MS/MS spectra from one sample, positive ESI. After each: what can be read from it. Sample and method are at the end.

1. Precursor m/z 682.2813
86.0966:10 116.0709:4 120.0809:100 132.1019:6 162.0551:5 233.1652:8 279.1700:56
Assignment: By mass alone: 120.0809 C8H10N+, 86.0966 C5H12N+. It comes off at 124 s.

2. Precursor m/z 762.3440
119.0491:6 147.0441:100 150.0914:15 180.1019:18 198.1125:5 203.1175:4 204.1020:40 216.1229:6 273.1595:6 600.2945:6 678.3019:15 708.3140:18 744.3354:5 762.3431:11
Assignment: Ion formula probably C37H52N3O14+. It comes off at 125 s.
Peak formulas, by exact mass: 762.3431: C37H52N3O14+ (precursor); 744.3354: C37H50N3O13+; 708.3140: C37H46N3O11+; 678.3019: C36H44N3O10+; 273.1595: C16H21N2O2+; 216.1229: C10H18NO4+; 204.1020: C12H14NO2+; 203.1175: C12H15N2O+; 198.1125: C10H16NO3+; 180.1019: C10H14NO2+; 150.0914: C9H12NO+; 147.0441: C9H7O2+; 119.0491: C8H7O+
Ranked candidates for C37H51N3O14 [M+H]+: 0.09 O=C(C=Cc1ccc(OC2OC(CO)C(O)C(O)C2O)cc1)NCCCCNCCCNC(=O)C=Cc1ccc(OC2OC(CO)C(O)C(O)C2O)cc1 (in silico); 0.05 O=C(C=Cc1ccc(O)cc1)NCCCN(CCCCNCC(=O)C(O)C(OC1OC(CO)C(O)C(O)C1O)C(O)CO)C(=O)C=Cc1ccc(O)cc1 (in silico); 0.86 not listed

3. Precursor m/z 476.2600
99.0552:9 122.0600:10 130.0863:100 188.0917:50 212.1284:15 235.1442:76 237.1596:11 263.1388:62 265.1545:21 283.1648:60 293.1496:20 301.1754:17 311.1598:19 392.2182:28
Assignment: By mass alone: 130.0863 C6H12NO2+, 99.0552 C4H7N2O+. It comes off at 130 s.

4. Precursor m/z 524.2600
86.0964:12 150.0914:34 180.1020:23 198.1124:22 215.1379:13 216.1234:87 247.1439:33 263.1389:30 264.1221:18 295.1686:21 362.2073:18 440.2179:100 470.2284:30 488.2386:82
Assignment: C25H38N3O9+; most likely C25H37N3O9 as [M+H]+. No structure assigned. It comes off at 132 s.
Peak formulas, by exact mass: 488.2386: C25H34N3O7+; 470.2284: C25H32N3O6+; 440.2179: C24H30N3O5+; 362.2073: C19H28N3O4+; 295.1686: C20H23O2+; 264.1221: C14H18NO4+; 263.1389: C14H19N2O3+; 247.1439: C14H19N2O2+; 216.1234: C10H18NO4+; 215.1379: C10H19N2O3+; 198.1124: C10H16NO3+; 180.1020: C10H14NO2+; 150.0914: C9H12NO+; 86.0964: C5H12N+
Ranked candidates for C25H37N3O9 [M+H]+: 0.07 CC(C)C(NCC(=O)C(O)C(O)C(O)CO)C(=O)NC(Cc1ccccc1)C(=O)N1CCCC1C(=O)O (in silico); 0.03 CC(C)C(NCC(=O)C(O)C(O)C(O)CO)C(=O)N1CCCC1C(=O)NC(Cc1ccccc1)C(=O)O (in silico); 0.90 not listed

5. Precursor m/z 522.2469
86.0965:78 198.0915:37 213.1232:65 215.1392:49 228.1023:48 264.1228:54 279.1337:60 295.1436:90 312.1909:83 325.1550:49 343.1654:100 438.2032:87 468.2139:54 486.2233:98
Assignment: Mass differences fit 3 H2O to 468.2139. By mass alone: 86.0965 C5H12N+. It comes off at 139 s.

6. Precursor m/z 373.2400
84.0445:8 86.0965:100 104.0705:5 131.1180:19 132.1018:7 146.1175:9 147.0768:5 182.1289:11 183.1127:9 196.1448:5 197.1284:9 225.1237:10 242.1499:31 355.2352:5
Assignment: By mass alone: 131.1180 C6H15N2O+, 86.0965 C5H12N+, 84.0445 C4H6NO+. It comes off at 139 s.

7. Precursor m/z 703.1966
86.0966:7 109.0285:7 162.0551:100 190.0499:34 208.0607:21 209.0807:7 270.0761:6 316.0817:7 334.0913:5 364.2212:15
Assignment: By mass alone: 109.0285 C6H5O2+, 86.0966 C5H12N+. Ranked ion formulas (unconfirmed): C32H35N2O16+ 0.13. It comes off at 140 s.

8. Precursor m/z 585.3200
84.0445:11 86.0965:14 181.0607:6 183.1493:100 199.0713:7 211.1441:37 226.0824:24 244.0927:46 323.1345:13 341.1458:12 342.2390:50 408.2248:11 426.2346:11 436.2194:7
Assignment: By mass alone: 86.0965 C5H12N+, 84.0445 C4H6NO+. It comes off at 142 s.

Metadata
Species: Zea mays, Bacillus subtilis
Acquired on: Q-Exactive
Preparation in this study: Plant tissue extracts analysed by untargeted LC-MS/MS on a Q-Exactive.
Sample: time: time point T4; material: seed
Study: Corn Time Laps II
